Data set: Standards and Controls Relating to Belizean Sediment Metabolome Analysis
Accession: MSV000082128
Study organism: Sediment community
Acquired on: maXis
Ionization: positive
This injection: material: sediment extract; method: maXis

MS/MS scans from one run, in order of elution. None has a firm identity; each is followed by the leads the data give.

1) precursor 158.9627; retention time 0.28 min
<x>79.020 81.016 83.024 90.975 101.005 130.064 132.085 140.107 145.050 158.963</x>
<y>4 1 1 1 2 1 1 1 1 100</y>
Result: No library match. Formula: undetermined.

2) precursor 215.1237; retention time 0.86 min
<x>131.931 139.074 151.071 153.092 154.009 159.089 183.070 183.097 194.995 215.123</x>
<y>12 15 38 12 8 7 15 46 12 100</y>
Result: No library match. Formula: undetermined. Losses from the precursor: CH4O to 183.097.

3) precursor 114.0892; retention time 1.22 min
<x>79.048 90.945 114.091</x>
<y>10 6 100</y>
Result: Best ion formula, uncertain: C6H12NO+.

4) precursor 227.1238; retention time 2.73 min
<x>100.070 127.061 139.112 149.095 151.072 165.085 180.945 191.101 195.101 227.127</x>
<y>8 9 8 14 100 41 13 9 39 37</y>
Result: Best ion formula, uncertain: C8H15N6O2+. May be an in-source fragment.

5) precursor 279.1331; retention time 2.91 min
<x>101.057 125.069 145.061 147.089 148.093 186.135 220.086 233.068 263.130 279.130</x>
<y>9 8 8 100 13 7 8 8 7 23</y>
<assignment>"" "C6H9N2O+" "" "" "" "" "" "" "" "C14H19N2O4+ precursor"</assignment>
Result: [M+H]+ of C14H18N2O4, probably alpha-ribazole, Cc1cc2ncn(C3OC(CO)C(O)C3O)c2cc1C. Confidence 0.74.
Ranked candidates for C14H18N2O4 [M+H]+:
- alpha-ribazole, Cc1cc2ncn(C3OC(CO)C(O)C3O)c2cc1C 0.74
- something else 0.26

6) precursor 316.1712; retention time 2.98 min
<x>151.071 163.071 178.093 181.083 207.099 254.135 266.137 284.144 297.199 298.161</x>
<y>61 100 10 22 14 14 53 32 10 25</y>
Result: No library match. Formula: undetermined. Losses from the precursor: CH4O to 284.144.

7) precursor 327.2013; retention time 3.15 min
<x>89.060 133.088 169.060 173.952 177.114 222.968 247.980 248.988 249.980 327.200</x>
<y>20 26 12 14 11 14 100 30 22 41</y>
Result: Best ion formula, uncertain: C14H31O8+. Some main peaks are unassigned, so the spectrum may be mixed.

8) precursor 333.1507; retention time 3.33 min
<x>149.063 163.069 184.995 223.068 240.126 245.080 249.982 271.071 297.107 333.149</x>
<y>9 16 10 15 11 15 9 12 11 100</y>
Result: Best ion formula, uncertain: C13H26NaO8+. This ion alone may not settle the call.
